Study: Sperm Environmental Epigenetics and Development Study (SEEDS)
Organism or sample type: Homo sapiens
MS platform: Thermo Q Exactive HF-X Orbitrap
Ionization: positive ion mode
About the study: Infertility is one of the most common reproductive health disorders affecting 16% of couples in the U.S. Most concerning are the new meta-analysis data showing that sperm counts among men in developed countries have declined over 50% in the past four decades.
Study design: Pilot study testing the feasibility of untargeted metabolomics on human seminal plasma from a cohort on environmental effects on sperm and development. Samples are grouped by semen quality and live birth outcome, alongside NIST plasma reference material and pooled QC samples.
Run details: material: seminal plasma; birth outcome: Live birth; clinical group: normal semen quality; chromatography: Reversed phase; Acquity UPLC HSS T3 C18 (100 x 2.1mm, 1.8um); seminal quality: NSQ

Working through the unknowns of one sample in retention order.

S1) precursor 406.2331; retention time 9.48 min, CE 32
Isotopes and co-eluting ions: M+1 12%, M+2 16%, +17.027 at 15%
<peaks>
56.049 [0.03],
69.070 [0.02],
72.937 [0.02],
81.069 [0.03],
84.080 [0.05] C5H10N+,
86.096 [0.03],
91.054 [0.01],
93.070 [0.03],
109.064 [0.01],
112.112 [0.28] C7H14N+,
120.081 [0.04] C8H10N+,
129.068 [0.02],
130.049 [0.02],
146.097 [1.00] C10H12N+,
188.143 [0.07] C13H18N+,
192.100 [0.02],
259.181 [0.81] C16H23N2O+,
259.229 [0.01],
268.035 [0.02],
275.142 [0.08] C20H19O+,
287.176 [0.20] C17H23N2O2+,
293.150 [0.14] C15H21N2O4+,
336.132 [0.02],
347.236 [0.02],
370.121 [0.02],
370.233 [0.02],
371.148 [0.02],
374.203 [0.02],
379.246 [0.02],
388.136 [0.04],
388.234 [0.10],
388.757 [0.02],
389.162 [0.08]
</peaks>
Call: Tentative composition C21H32N3O5+. (p = 0.71)

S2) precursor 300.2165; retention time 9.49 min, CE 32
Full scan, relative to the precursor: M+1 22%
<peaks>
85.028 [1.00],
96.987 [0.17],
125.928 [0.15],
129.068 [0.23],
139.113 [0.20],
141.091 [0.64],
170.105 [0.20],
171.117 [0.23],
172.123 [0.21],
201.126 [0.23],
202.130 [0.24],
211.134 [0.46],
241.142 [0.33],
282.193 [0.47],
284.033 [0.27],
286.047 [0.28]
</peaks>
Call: Precursor loses C3H9N to 241.142. Fragments with one fitting formula: 141.091 C8H13O2+, 85.028 C4H5O2+. Formula: undetermined. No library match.

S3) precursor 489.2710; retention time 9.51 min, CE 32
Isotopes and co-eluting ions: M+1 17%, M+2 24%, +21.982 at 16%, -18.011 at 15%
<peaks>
67.054 [0.02],
69.070 [0.03],
81.070 [0.04] C6H9+,
84.080 [0.03],
85.064 [0.02],
91.054 [0.03],
93.070 [0.03],
95.085 [0.03],
105.070 [0.04] C8H9+,
107.049 [0.03],
107.085 [0.02],
110.071 [0.03],
119.085 [0.03],
131.086 [0.03],
133.065 [0.02],
133.101 [0.03],
137.046 [1.00] C5H5N4O+,
143.086 [0.02],
145.102 [0.02],
147.117 [0.04] C11H15+,
156.077 [0.02],
159.118 [0.02],
171.116 [0.02],
183.117 [0.02],
187.112 [0.03],
201.127 [0.03],
205.121 [0.03],
275.202 [0.04],
281.190 [0.02],
299.200 [0.10] C18H25N3O+•,
317.212 [0.05] C20H29O3+,
427.294 [0.02],
445.310 [0.04],
453.248 [0.13] C25H33N4O4+ loss of 2 H2O,
471.261 [0.30] C25H35N4O5+ loss of H2O,
472.277 [0.03]
</peaks>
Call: Tentative composition C25H37N4O6+. (p = 0.69)

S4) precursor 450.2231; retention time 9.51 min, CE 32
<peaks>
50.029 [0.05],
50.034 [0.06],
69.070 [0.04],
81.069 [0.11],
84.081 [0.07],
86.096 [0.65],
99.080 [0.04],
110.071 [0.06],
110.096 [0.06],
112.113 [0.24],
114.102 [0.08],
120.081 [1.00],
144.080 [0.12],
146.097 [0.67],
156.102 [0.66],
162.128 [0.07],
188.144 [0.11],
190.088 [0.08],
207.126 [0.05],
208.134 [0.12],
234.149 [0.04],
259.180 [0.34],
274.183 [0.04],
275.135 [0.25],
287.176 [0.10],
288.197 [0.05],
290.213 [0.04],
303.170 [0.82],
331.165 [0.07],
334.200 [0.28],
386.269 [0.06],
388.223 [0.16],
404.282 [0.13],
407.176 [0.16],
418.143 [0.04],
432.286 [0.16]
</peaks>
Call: Fragments with one fitting formula: 162.128 C11H16N+, 156.102 C8H14NO2+, 146.097 C10H12N+, 120.081 C8H10N+, 112.113 C7H14N+, 110.096 C7H12N+, 110.071 C5H8N3+, 86.096 C5H12N+, 84.081 C5H10N+, 81.069 C6H9+. Commonly read as 120.081 (phenylalanine immonium), 86.096 (leucine or isoleucine immonium), though other structures fit. Formula: undetermined. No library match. The spectrum may be mixed.

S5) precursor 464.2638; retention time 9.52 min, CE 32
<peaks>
51.940 [0.07],
81.070 [0.32] C6H9+,
84.081 [0.12] C5H10N+,
86.097 [0.05] C5H12N+,
99.080 [0.14] C6H11O+,
106.065 [0.06] C7H8N+,
107.072 [0.08],
108.081 [0.06] C7H10N+,
116.035 [0.07] C4H6NO3+,
119.072 [0.12],
132.082 [0.09] C9H10N+,
158.044 [0.07] C6H8NO4+,
165.078 [0.20] C9H11NO2+•,
174.127 [0.07],
176.143 [0.19] C12H18N+,
203.070 [0.11] C12H11O3+,
220.133 [0.07] C13H18NO2+,
221.142 [0.16] C13H19NO2+•,
222.149 [0.17] C13H20NO2+,
233.141 [0.09],
234.148 [0.10] C14H20NO2+,
288.157 [0.07],
302.212 [0.25] C19H28NO2+,
319.208 [0.07],
348.217 [1.00] C20H30NO4+,
356.105 [0.10],
364.234 [0.06] C17H34NO7+,
374.119 [0.05],
382.122 [0.13],
400.134 [0.43],
418.145 [0.14],
418.292 [0.07],
419.297 [0.11],
420.314 [0.09],
446.138 [0.07],
446.291 [0.17]
</peaks>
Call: Tentative composition C25H38NO7+. (p = 0.57) The spectrum may be mixed.

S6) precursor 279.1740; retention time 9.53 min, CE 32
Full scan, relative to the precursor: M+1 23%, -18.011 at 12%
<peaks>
81.070 [0.02] C6H9+,
129.070 [0.01] C10H9+,
131.086 [0.01] C10H11+,
143.086 [0.02] C11H11+,
145.101 [0.02] C11H13+,
155.086 [0.02] C12H11+,
157.101 [0.01] C12H13+,
167.085 [0.03],
169.101 [0.03] C13H13+,
179.085 [0.02] C14H11+,
181.101 [0.05] C14H13+ loss of C6H10O,
183.080 [0.01] C13H11O+ loss of C7H12,
183.117 [0.03] C14H15+ loss of C6H8O,
185.096 [0.02] C13H13O+ loss of C7H10,
185.133 [0.01] C14H17+ loss of C6H6O,
193.102 [0.02] C15H13+ loss of C5H10O,
195.117 [0.07] C15H15+ loss of C5H8O,
197.096 [0.03] C14H13O+ loss of C6H10,
197.133 [0.04] C15H17+ loss of C5H6O,
199.111 [0.01] C14H15O+ loss of C6H8,
205.101 [0.03] C16H13+ loss of C4H10O,
207.117 [0.02] C16H15+ loss of C4H8O,
209.095 [0.02],
209.133 [0.02] C16H17+ loss of C4H6O,
211.111 [0.02],
219.117 [0.05] C17H15+ loss of C3H8O,
221.133 [0.04] C17H17+ loss of C3H6O,
223.109 [0.06],
223.159 [0.01],
233.133 [0.02] C18H17+ loss of C2H6O,
235.149 [0.04] C18H19+ loss of C2H4O,
237.119 [0.04],
237.166 [0.02],
251.187 [0.04],
261.164 [0.15] C20H21+ loss of H2O,
279.174 [1.00] precursor
</peaks>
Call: A weak lead: FA 20:8, C20H24O2, [M+H-H2O]+. (p = 0.54)

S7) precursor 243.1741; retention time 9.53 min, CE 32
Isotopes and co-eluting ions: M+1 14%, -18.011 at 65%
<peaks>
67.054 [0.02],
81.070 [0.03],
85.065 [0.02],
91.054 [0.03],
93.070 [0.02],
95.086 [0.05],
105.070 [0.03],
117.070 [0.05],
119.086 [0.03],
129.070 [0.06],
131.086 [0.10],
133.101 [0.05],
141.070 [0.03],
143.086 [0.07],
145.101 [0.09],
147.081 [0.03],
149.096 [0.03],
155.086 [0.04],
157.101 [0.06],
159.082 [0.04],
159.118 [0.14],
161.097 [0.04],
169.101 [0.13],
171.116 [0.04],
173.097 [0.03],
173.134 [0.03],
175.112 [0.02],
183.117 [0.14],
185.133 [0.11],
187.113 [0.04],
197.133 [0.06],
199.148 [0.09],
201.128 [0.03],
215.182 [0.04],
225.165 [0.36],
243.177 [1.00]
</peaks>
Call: Precursor loses H2O to 225.165, C2H6O to 197.133. Fragments with one fitting formula: 169.101 C13H13+, 157.101 C12H13+, 155.086 C12H11+, 149.096 C10H13O+, 145.101 C11H13+, 143.086 C11H11+, 141.070 C11H9+, 133.101 C10H13+, 131.086 C10H11+, 129.070 C10H9+, 119.086 C9H11+, 117.070 C9H9+, 105.070 C8H9+, 95.086 C7H11+, 93.070 C7H9+, 91.054 C7H7+, 85.065 C5H9O+, 81.070 C6H9+, 67.054 C5H7+. Formula: undetermined. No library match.

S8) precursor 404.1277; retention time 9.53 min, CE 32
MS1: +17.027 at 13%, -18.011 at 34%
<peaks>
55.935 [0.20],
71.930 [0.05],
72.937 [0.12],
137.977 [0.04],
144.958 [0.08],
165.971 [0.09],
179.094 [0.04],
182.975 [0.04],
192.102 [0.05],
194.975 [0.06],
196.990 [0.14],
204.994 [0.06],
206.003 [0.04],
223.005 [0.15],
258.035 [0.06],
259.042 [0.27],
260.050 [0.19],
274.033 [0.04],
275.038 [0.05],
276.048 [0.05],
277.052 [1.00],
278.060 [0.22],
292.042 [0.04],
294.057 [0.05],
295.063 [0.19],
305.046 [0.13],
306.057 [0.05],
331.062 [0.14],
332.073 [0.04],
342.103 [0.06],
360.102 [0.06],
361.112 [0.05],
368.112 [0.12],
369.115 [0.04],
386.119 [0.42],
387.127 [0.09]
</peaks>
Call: Probably not a sample metabolite as such: iron adduct ion, FeC17H31NO4Cl+. (p = 0.86)

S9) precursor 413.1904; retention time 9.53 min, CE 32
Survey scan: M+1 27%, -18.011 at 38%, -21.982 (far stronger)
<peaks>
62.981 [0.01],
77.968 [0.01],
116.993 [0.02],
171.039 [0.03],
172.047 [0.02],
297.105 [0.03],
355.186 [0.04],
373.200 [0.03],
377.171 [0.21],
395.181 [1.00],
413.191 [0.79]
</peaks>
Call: Precursor loses H2O to 395.181. Formula: undetermined. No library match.

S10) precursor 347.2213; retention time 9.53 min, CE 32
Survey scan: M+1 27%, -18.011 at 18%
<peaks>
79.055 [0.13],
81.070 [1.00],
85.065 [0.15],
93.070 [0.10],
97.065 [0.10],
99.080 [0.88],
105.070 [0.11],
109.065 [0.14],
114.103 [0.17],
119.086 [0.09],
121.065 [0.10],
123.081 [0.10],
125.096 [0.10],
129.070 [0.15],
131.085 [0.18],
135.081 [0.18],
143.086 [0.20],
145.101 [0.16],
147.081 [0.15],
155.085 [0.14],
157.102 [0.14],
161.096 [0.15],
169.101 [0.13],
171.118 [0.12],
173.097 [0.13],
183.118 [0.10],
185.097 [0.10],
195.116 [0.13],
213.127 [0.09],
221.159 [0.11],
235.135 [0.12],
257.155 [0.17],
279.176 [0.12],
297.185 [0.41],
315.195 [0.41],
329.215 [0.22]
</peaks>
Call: Precursor loses CH4O to 315.195. Candidate ion formulas, none certain: C21H31O4+, score 0.85. The first would be C21H30O4 as [M+H]+. Under C21H31O4+: peaks explained: 315.195 C20H27O3+, 297.185 C20H25O2+, 279.176 C20H23O+, 257.155 C17H21O2+, 213.127 C15H17O+, 185.097 C13H13O+, 173.097 C12H13O+, 171.118 C13H15+, 169.101 C13H13+, 161.096 C11H13O+, 157.102 C12H13+, 155.085 C12H11+, 147.081 C10H11O+, 145.101 C11H13+, 143.086 C11H11+, 135.081 C9H11O+, 131.085 C10H11+, 129.070 C10H9+, 125.096 C8H13O+, 123.081 C8H11O+, 121.065 C8H9O+, 119.086 C9H11+, 109.065 C7H9O+, 105.070 C8H9+, 99.080 C6H11O+, 97.065 C6H9O+, 93.070 C7H9+, 85.065 C5H9O+, 81.070 C6H9+, 79.055 C6H7+. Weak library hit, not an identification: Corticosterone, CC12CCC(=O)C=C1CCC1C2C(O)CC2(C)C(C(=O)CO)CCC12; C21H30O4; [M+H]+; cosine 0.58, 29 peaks. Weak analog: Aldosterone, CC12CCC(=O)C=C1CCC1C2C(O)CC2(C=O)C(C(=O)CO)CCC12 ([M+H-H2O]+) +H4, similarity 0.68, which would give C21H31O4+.

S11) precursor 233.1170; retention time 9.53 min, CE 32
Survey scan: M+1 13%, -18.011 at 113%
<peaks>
81.070 [0.11] C6H9+,
91.054 [0.14] C7H7+,
93.070 [0.09] C7H9+,
105.070 [0.21] C8H9+,
117.070 [0.16] C9H9+,
119.085 [0.16] C9H11+,
121.065 [0.14] C8H9O+,
129.070 [0.09] C10H9+,
131.050 [0.11] C9H7O+,
131.085 [0.26] C10H11+,
133.065 [0.19] C9H9O+,
133.101 [0.13] C10H13+,
135.044 [0.21] C8H7O2+ loss of C6H10O,
141.070 [0.13] C11H9+ loss of C3H8O3,
143.086 [0.15] C11H11+ loss of C3H6O3,
145.065 [0.13] C10H9O+ loss of C4H8O2,
145.102 [0.43] C11H13+ loss of C3H4O3,
149.060 [0.14] C9H9O2+ loss of C5H8O,
155.086 [0.15] C12H11+ loss of C2H6O3,
159.081 [0.13] C11H11O+ loss of C3H6O2,
159.118 [0.20] C12H15+ loss of C2H2O3,
161.097 [0.15] C11H13O+ loss of C3H4O2,
163.111 [0.22] C11H15O+ loss of C3H2O2,
169.101 [0.40] C13H13+ loss of CH2O2 + H2O,
171.081 [0.14] C12H11O+ loss of C2H6O2,
171.117 [0.13] C13H15+ loss of CH2O3,
173.097 [0.47] C12H13O+ loss of C2H4O2,
173.133 [0.49],
187.112 [0.72] C13H15O+ loss of CH2O2,
187.149 [0.11],
189.092 [0.19] C12H13O2+ loss of C2H4O,
197.097 [0.32] C14H13O+ loss of 2 H2O,
197.134 [0.16],
215.105 [1.00],
215.145 [0.18],
233.118 [0.99] precursor
</peaks>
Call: The ion is C14H17O3+. (p = 1.00)

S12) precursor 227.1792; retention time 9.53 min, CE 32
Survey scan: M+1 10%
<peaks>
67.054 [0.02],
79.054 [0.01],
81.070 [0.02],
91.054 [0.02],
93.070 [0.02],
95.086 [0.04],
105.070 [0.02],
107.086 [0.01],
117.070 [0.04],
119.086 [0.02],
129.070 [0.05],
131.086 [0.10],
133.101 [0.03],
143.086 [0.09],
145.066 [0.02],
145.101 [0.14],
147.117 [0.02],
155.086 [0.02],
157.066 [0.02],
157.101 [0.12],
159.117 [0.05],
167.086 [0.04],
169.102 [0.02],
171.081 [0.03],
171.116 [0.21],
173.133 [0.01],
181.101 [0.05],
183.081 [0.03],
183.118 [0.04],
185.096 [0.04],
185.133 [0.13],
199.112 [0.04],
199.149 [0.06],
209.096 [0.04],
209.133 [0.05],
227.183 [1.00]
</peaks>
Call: Precursor loses C3H6 to 185.133, C4H8 to 171.116, C5H8 to 159.117. Candidate ion formulas, none certain: C17H23+, score 0.58. Under C17H23+: assigned ions: 185.133 C14H17+, 183.118 C14H15+, 173.133 C13H17+, 171.116 C13H15+, 169.102 C13H13+, 159.117 C12H15+, 157.101 C12H13+, 155.086 C12H11+, 147.117 C11H15+, 145.101 C11H13+, 143.086 C11H11+, 133.101 C10H13+, 131.086 C10H11+, 129.070 C10H9+, 119.086 C9H11+, 117.070 C9H9+, 107.086 C8H11+, 105.070 C8H9+, 95.086 C7H11+, 93.070 C7H9+, 91.054 C7H7+, 81.070 C6H9+, 79.054 C6H7+, 67.054 C5H7+. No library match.

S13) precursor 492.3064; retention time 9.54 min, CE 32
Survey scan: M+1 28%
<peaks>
83.060 [0.02] C4H7N2+,
93.045 [0.01],
95.060 [0.04] C5H7N2+,
110.071 [0.38] C5H8N3+,
111.055 [0.01],
112.087 [0.02] C5H10N3+,
113.070 [0.01],
123.067 [0.01],
123.084 [0.01],
156.077 [0.11] C6H10N3O2+,
159.117 [0.01],
173.134 [0.01],
219.138 [0.01],
410.277 [0.01],
410.391 [0.01],
428.291 [0.02] C25H38N3O3+ loss of CH2O2 + H2O,
446.157 [0.01],
446.301 [0.23] C25H40N3O4+ loss of CH2O2,
446.446 [0.01],
448.324 [0.02],
474.296 [0.02] C26H40N3O5+ loss of H2O,
492.307 [1.00] precursor
</peaks>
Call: Ion C26H42N3O6+, likely [M+H]+ of C26H41N3O6; structure open. Likely class: Carboxylic acids and derivatives. (p = 0.81).
Chance of each structure for C26H41N3O6 [M+H]+: CCCCCC(O)C=CC1C(O)CC(=O)C1CCCCCCC(=O)NC(Cc1cnc[nH]1)C(=O)O (in silico), p=0.13; CCCCCC(O)C=CC1C2CC(OO2)C1CCCCCCC(=O)NC(Cc1cnc[nH]1)C(=O)O (in silico), p=0.03; something else, p=0.84

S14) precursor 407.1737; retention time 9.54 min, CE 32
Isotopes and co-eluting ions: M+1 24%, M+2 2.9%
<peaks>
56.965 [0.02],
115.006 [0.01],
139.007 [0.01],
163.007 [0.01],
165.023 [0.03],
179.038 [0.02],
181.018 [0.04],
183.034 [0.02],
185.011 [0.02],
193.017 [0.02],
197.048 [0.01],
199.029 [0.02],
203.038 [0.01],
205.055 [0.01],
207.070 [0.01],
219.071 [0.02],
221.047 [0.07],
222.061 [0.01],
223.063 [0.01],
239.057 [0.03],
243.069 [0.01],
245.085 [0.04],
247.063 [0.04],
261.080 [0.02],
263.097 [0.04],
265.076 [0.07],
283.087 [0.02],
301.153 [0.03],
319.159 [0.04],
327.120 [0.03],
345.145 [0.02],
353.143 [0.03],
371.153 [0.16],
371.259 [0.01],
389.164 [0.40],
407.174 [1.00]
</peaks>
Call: Precursor loses H2O to 389.164, 2 H2O to 371.153. Formula: undetermined. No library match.

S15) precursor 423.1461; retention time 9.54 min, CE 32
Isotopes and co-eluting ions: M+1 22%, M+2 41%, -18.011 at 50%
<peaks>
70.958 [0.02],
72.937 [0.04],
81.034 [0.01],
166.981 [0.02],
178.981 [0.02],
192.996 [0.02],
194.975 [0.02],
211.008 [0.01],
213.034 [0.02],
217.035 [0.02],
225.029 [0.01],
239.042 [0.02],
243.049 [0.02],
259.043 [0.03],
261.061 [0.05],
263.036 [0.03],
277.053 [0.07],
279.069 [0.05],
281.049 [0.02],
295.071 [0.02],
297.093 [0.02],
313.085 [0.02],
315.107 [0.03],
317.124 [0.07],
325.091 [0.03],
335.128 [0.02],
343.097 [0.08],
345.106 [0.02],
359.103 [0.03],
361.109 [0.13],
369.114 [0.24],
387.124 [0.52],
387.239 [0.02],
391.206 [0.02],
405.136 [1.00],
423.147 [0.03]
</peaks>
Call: Precursor loses H2O to 405.136, 2 H2O to 387.124, 3 H2O to 369.114. Formula: undetermined. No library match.

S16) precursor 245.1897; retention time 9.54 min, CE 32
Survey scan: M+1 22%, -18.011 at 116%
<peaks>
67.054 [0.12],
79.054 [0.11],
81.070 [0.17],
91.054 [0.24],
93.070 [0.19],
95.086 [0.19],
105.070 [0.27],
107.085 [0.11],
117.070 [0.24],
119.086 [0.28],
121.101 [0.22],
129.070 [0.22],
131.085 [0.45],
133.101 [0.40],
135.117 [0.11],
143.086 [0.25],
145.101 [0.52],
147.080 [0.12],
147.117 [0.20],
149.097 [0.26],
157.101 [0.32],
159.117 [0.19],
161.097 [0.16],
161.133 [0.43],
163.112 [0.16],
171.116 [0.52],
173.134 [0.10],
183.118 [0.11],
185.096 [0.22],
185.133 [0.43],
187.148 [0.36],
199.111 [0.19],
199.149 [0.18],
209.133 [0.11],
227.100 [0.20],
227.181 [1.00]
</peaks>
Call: Fragments with one fitting formula: 171.116 C13H15+, 163.112 C11H15O+, 161.133 C12H17+, 159.117 C12H15+, 157.101 C12H13+, 149.097 C10H13O+, 147.117 C11H15+, 145.101 C11H13+, 143.086 C11H11+, 135.117 C10H15+, 133.101 C10H13+, 131.085 C10H11+, 129.070 C10H9+, 121.101 C9H13+, 119.086 C9H11+, 117.070 C9H9+, 107.085 C8H11+, 105.070 C8H9+, 95.086 C7H11+, 93.070 C7H9+, 91.054 C7H7+, 81.070 C6H9+, 79.054 C6H7+, 67.054 C5H7+. Commonly read as 91.054 (benzyl or tropylium), though other structures fit. Formula: undetermined. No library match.
